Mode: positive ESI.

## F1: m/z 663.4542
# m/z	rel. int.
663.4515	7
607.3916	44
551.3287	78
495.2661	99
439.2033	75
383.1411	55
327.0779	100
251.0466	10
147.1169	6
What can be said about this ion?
Losses from the precursor: C4H8 to 607.3916. Low-mass fragments fit 147.1169 C11H15+. Formula candidates: C42H64O4P+ 0.41. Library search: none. Retention time: 876 s.

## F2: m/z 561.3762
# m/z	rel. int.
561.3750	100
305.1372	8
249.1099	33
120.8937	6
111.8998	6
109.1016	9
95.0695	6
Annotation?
Ion formula probably C31H54NaO7+. Retention time: 881 s.
Peak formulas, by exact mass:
  m/z 561.3750 precursor
  m/z 249.1099 C12H18NaO4+
  m/z 109.1016 C8H13+

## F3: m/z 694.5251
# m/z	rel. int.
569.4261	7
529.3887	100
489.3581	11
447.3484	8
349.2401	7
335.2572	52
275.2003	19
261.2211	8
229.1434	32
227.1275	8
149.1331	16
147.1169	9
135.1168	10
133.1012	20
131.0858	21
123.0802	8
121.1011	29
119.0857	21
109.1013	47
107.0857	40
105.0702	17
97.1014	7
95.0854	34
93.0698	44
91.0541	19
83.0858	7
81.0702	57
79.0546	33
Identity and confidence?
Ion formula probably C40H72NO8+. This scan alone may not settle the call. Retention time: 861 s.
Peak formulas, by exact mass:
  m/z 489.3581 C30H49O5+
  m/z 447.3484 C28H47O4+
  m/z 335.2572 C21H35O3+
  m/z 275.2003 C18H27O2+
  m/z 261.2211 C18H29O+
  m/z 229.1434 C12H21O4+
  m/z 227.1275 C12H19O4+
  m/z 149.1331 C11H17+
  m/z 147.1169 C11H15+
  m/z 135.1168 C10H15+
  m/z 133.1012 C10H13+
  m/z 131.0858 C10H11+
  m/z 123.0802 C8H11O+
  m/z 121.1011 C9H13+
  m/z 119.0857 C9H11+
  m/z 109.1013 C8H13+
  m/z 107.0857 C8H11+
  m/z 105.0702 C8H9+
  m/z 97.1014 C7H13+
  m/z 95.0854 C7H11+
  m/z 93.0698 C7H9+
  m/z 91.0541 C7H7+
  m/z 83.0858 C6H11+
  m/z 81.0702 C6H9+
  m/z 79.0546 C6H7+

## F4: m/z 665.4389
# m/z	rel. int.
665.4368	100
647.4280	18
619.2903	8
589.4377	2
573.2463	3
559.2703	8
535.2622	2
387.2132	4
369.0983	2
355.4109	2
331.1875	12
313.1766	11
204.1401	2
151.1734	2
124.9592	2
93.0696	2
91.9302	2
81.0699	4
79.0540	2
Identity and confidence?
Losses from the precursor: H2O to 647.4280. Low-mass fragments fit 93.0696 C7H9+, 81.0699 C6H9+, 79.0540 C6H7+. Formula candidates: C36H61N2O9+ 0.35. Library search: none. Retention time: 891 s.

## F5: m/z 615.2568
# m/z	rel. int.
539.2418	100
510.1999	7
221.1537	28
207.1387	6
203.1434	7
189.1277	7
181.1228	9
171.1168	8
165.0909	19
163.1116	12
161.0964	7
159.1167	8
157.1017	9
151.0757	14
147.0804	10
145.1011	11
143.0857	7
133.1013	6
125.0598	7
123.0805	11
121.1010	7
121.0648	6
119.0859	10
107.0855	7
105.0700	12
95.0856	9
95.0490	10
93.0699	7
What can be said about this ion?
Low-mass fragments fit 171.1168 C13H15+, 163.1116 C11H15O+, 159.1167 C12H15+, 157.1017 C12H13+, 151.0757 C9H11O2+, 145.1011 C11H13+, 143.0857 C11H11+, 133.1013 C10H13+, 125.0598 C7H9O2+, 123.0805 C8H11O+, 121.1010 C9H13+, 121.0648 C8H9O+, 119.0859 C9H11+, 107.0855 C8H11+, 105.0700 C8H9+, 95.0856 C7H11+, 95.0490 C6H7O+, 93.0699 C7H9+. Formula candidates: C34H40NaO9+ 0.12. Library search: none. Retention time: 885 s.

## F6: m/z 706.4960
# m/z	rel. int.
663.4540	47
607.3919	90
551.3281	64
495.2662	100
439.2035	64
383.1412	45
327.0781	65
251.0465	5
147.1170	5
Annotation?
Formula candidates: C44H69NO4P+ 0.11. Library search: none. Retention time: 872 s.

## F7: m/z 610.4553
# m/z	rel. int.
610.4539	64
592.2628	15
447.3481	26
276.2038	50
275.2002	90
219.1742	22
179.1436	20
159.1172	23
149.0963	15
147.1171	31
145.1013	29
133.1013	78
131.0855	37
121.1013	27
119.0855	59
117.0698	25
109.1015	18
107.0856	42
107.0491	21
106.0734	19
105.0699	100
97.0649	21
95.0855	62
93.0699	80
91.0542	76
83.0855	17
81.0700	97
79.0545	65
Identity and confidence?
Ion formula probably C39H61O5+. Retention time: 871 s.

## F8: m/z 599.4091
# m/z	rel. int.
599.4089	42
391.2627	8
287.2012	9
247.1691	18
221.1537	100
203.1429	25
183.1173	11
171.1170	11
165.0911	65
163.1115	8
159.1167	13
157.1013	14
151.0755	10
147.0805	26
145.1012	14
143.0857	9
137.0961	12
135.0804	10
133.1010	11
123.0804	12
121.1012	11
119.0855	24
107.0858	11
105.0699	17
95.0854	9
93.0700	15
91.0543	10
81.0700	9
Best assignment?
Ion formula probably C40H55O4+. Retention time: 887 s.
Peak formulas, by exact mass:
  m/z 599.4089 precursor
  m/z 391.2627 C27H35O2+
  m/z 287.2012 C19H27O2+
  m/z 247.1691 C16H23O2+
  m/z 221.1537 C14H21O2+
  m/z 203.1429 C14H19O+
  m/z 183.1173 C14H15+
  m/z 171.1170 C13H15+
  m/z 165.0911 C10H13O2+
  m/z 163.1115 C11H15O+
  m/z 159.1167 C12H15+
  m/z 157.1013 C12H13+
  m/z 151.0755 C9H11O2+
  m/z 147.0805 C10H11O+
  m/z 145.1012 C11H13+
  m/z 143.0857 C11H11+
  m/z 137.0961 C9H13O+
  m/z 135.0804 C9H11O+
  m/z 133.1010 C10H13+
  m/z 123.0804 C8H11O+
  m/z 121.1012 C9H13+
  m/z 119.0855 C9H11+
  m/z 107.0858 C8H11+
  m/z 105.0699 C8H9+
  m/z 95.0854 C7H11+
  m/z 93.0700 C7H9+
  m/z 91.0543 C7H7+
  m/z 81.0700 C6H9+

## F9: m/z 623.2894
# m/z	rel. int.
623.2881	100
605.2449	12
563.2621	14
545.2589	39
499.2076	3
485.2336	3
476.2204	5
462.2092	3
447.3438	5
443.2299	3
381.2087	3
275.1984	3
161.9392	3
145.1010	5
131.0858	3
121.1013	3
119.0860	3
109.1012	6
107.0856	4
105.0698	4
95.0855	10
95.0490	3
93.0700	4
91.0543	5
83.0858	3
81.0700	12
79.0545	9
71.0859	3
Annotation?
Ion formula probably C36H39N4O6+. This scan alone may not settle the call. Retention time: 865 s.

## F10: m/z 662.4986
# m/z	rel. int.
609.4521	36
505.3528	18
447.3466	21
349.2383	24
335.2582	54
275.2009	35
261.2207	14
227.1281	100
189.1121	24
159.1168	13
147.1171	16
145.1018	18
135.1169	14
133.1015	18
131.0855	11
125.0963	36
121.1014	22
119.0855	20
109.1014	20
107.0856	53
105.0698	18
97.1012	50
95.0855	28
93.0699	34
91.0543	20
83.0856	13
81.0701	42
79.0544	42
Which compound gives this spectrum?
Ion C39H68NO7+, likely [M+NH4]+ of C39H64O7; structure open. This scan alone may not settle the call. Retention time: 862 s.
Peak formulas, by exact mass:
  m/z 609.4521 C39H61O5+
  m/z 505.3528 C30H49O6+
  m/z 447.3466 C28H47O4+
  m/z 349.2383 C21H33O4+
  m/z 335.2582 C21H35O3+
  m/z 275.2009 C18H27O2+
  m/z 261.2207 C18H29O+
  m/z 227.1281 C12H19O4+
  m/z 189.1121 C9H17O4+
  m/z 159.1168 C12H15+
  m/z 147.1171 C11H15+
  m/z 145.1018 C11H13+
  m/z 135.1169 C10H15+
  m/z 133.1015 C10H13+
  m/z 131.0855 C10H11+
  m/z 125.0963 C8H13O+
  m/z 121.1014 C9H13+
  m/z 119.0855 C9H11+
  m/z 109.1014 C8H13+
  m/z 107.0856 C8H11+
  m/z 105.0698 C8H9+
  m/z 97.1012 C7H13+
  m/z 95.0855 C7H11+
  m/z 93.0699 C7H9+
  m/z 91.0543 C7H7+
  m/z 83.0856 C6H11+
  m/z 81.0701 C6H9+
  m/z 79.0544 C6H7+

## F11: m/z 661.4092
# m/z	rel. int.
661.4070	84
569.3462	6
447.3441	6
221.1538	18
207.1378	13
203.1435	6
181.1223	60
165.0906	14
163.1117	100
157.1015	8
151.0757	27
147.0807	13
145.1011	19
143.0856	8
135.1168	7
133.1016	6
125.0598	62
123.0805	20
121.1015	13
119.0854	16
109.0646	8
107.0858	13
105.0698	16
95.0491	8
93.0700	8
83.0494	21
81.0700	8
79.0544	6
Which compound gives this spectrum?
Formula candidates: C41H57O7+ 0.73. If right, neutral C41H56O7, [M+H]+. Under C41H57O7+: peaks explained: 569.3462 C34H49O7+, 221.1538 C14H21O2+, 207.1378 C13H19O2+, 203.1435 C14H19O+, 181.1223 C11H17O2+, 165.0906 C10H13O2+, 163.1117 C11H15O+, 157.1015 C12H13+, 151.0757 C9H11O2+, 147.0807 C10H11O+, 145.1011 C11H13+, 143.0856 C11H11+, 135.1168 C10H15+, 133.1016 C10H13+, 125.0598 C7H9O2+, 123.0805 C8H11O+, 121.1015 C9H13+, 119.0854 C9H11+, 109.0646 C7H9O+, 107.0858 C8H11+, 105.0698 C8H9+, 95.0491 C6H7O+, 93.0700 C7H9+, 83.0494 C5H7O+, 81.0700 C6H9+, 79.0544 C6H7+. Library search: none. Retention time: 886 s.

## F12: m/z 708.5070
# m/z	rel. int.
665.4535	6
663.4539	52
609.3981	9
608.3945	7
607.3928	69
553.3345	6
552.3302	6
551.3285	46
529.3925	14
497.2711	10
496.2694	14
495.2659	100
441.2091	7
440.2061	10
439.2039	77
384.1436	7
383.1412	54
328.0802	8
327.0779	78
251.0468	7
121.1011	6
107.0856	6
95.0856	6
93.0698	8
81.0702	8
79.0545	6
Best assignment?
Low-mass fragments fit 121.1011 C9H13+, 107.0856 C8H11+, 95.0856 C7H11+, 93.0698 C7H9+, 81.0702 C6H9+, 79.0545 C6H7+. No formula scored well. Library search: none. Retention time: 871 s.

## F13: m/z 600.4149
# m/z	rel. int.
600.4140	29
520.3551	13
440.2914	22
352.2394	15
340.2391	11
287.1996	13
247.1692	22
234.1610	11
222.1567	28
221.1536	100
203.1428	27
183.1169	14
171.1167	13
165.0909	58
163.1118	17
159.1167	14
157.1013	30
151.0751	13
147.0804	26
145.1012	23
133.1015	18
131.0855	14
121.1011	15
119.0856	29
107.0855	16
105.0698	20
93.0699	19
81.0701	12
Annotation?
Low-mass fragments fit 171.1167 C13H15+, 163.1118 C11H15O+, 159.1167 C12H15+, 157.1013 C12H13+, 145.1012 C11H13+, 133.1015 C10H13+, 131.0855 C10H11+, 121.1011 C9H13+, 119.0856 C9H11+, 107.0855 C8H11+, 105.0698 C8H9+, 93.0699 C7H9+, 81.0701 C6H9+. No formula scored well. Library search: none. Retention time: 883 s.

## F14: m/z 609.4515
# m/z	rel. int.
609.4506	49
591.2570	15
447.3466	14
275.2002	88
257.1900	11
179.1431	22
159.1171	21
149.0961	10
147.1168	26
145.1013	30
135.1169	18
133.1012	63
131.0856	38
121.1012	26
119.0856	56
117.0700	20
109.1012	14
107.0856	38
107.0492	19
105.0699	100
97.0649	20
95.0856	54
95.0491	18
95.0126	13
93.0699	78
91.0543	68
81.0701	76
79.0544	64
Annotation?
Ion formula probably C39H61O5+. Retention time: 870 s.
Peak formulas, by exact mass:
  m/z 609.4506 precursor
  m/z 447.3466 C28H47O4+
  m/z 275.2002 C18H27O2+
  m/z 257.1900 C18H25O+
  m/z 179.1431 C12H19O+
  m/z 159.1171 C12H15+
  m/z 149.0961 C10H13O+
  m/z 147.1168 C11H15+
  m/z 145.1013 C11H13+
  m/z 135.1169 C10H15+
  m/z 133.1012 C10H13+
  m/z 131.0856 C10H11+
  m/z 121.1012 C9H13+
  m/z 119.0856 C9H11+
  m/z 117.0700 C9H9+
  m/z 109.1012 C8H13+
  m/z 107.0856 C8H11+
  m/z 107.0492 C7H7O+
  m/z 105.0699 C8H9+
  m/z 97.0649 C6H9O+
  m/z 95.0856 C7H11+
  m/z 95.0491 C6H7O+
  m/z 95.0126 C5H3O2+
  m/z 93.0699 C7H9+
  m/z 91.0543 C7H7+
  m/z 81.0701 C6H9+
  m/z 79.0544 C6H7+

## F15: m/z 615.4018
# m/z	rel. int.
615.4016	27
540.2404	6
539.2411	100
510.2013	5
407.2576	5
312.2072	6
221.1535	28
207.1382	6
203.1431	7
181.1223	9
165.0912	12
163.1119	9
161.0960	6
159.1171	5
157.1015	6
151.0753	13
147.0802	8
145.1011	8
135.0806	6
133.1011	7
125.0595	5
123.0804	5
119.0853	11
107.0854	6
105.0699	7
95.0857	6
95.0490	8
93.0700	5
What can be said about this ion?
Low-mass fragments fit 163.1119 C11H15O+, 157.1015 C12H13+, 145.1011 C11H13+, 135.0806 C9H11O+, 133.1011 C10H13+, 119.0853 C9H11+, 107.0854 C8H11+, 105.0699 C8H9+, 95.0857 C7H11+, 95.0490 C6H7O+, 93.0700 C7H9+. No formula scored well. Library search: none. Retention time: 884 s.

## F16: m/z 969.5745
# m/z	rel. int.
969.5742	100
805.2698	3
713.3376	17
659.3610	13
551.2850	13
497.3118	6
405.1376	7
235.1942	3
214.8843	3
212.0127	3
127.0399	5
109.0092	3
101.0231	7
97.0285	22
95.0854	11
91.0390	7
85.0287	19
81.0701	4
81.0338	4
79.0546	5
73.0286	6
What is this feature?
Ion C49H86NaO17+, likely [M+Na]+ of C49H86O17; structure open. Retention time: 887 s.
Peak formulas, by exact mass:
  m/z 969.5742 precursor
  m/z 713.3376 C33H54NaO15+
  m/z 497.3118 C27H45O8+
  m/z 127.0399 C6H7O3+
  m/z 101.0231 C4H5O3+
  m/z 97.0285 C5H5O2+
  m/z 95.0854 C7H11+
  m/z 91.0390 C3H7O3+
  m/z 85.0287 C4H5O2+
  m/z 81.0701 C6H9+
  m/z 81.0338 C5H5O+
  m/z 79.0546 C6H7+
  m/z 73.0286 C3H5O2+

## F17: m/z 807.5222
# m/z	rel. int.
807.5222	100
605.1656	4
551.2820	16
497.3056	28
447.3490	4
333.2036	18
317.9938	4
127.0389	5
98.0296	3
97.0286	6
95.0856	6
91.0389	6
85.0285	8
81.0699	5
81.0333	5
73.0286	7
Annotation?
Ion formula probably C43H76NaO12+. Retention time: 894 s.
Peak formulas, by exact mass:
  m/z 807.5222 precursor
  m/z 551.2820 C27H44NaO10+
  m/z 333.2036 C18H30NaO4+
  m/z 127.0389 C6H7O3+
  m/z 97.0286 C5H5O2+
  m/z 95.0856 C7H11+
  m/z 91.0389 C3H7O3+
  m/z 85.0285 C4H5O2+
  m/z 81.0699 C6H9+
  m/z 81.0333 C5H5O+
  m/z 73.0286 C3H5O2+

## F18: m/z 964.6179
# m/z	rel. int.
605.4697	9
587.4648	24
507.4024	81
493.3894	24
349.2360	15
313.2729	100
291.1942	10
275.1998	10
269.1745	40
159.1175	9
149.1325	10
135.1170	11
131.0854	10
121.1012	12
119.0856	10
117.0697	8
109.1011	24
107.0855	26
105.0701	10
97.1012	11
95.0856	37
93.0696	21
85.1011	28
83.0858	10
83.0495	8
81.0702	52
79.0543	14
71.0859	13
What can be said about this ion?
Ion C49H90NO17+, likely [M+NH4]+ of C49H86O17; structure open. Another ion of the same compound would help confirm this. Retention time: 889 s.
Peak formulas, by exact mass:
  m/z 587.4648 C37H63O5+
  m/z 507.4024 C31H55O5+
  m/z 493.3894 C30H53O5+
  m/z 349.2360 C21H33O4+
  m/z 313.2729 C19H37O3+
  m/z 275.1998 C18H27O2+
  m/z 269.1745 C15H25O4+
  m/z 159.1175 C12H15+
  m/z 149.1325 C11H17+
  m/z 135.1170 C10H15+
  m/z 131.0854 C10H11+
  m/z 121.1012 C9H13+
  m/z 119.0856 C9H11+
  m/z 117.0697 C9H9+
  m/z 109.1011 C8H13+
  m/z 107.0855 C8H11+
  m/z 105.0701 C8H9+
  m/z 97.1012 C7H13+
  m/z 95.0856 C7H11+
  m/z 93.0696 C7H9+
  m/z 85.1011 C6H13+
  m/z 83.0858 C6H11+
  m/z 83.0495 C5H7O+
  m/z 81.0702 C6H9+
  m/z 79.0543 C6H7+
  m/z 71.0859 C5H11+

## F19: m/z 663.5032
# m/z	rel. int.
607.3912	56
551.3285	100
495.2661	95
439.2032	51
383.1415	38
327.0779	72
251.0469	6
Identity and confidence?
Ion formula probably C39H68NO7+. The selected precursor is its M+1 isotope peak. Retention time: 877 s.

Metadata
Organism or sample type: Solanum lycopersicum
Mass spectrometer: Q Exactive
Method: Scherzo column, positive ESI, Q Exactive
Extract: methanol-water (1:1)
Material: Seedling
Time: 2 days post planting
Title: Tomato Endophyte Positive Mode
